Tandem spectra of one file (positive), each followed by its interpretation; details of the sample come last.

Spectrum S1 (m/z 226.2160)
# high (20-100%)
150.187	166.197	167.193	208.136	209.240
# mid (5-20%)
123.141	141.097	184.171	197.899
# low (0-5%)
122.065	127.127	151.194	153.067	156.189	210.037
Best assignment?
Best ion formula, uncertain: C14H28NO+. A better scan would help confirm this. Some main peaks are unassigned, so the spectrum may be mixed. Retention time: 33.8 min.

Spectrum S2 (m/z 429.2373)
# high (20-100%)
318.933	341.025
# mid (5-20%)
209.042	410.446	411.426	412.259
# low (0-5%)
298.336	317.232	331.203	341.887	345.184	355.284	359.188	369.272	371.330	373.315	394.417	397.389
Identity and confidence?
Reads as siloxane background ion. A better scan would help confirm this. Confidence 0.86. Retention time: 32.5 min.

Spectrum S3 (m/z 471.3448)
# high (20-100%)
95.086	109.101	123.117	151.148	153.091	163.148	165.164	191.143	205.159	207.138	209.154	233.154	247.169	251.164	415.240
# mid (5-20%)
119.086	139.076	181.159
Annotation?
C30H47O4+; most likely C30H46O4 as [M+H]+. No structure assigned. Confidence 0.81. Retention time: 32.3 min.
Assigned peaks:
95.086 = C7H11+
109.101 = C8H13+
119.086 = C9H11+
123.117 = C9H15+
139.076 = C8H11O2+
151.148 = C11H19+
153.091 = C9H13O2+
163.148 = C12H19+
165.164 = C12H21+
181.159 = C12H21O+
191.143 = C13H19O+
205.159 = C14H21O+
207.138 = C13H19O2+
209.154 = C13H21O2+
233.154 = C15H21O2+
247.169 = C16H23O2+
251.164 = C15H23O3+

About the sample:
Sample origin: Homo sapiens
Mass spectrometer: LTQ Orbitrap Velos
Treatment: mock infection (control)
Method: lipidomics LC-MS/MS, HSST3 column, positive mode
Material: primary lung fibroblasts
Time: 24 h
Data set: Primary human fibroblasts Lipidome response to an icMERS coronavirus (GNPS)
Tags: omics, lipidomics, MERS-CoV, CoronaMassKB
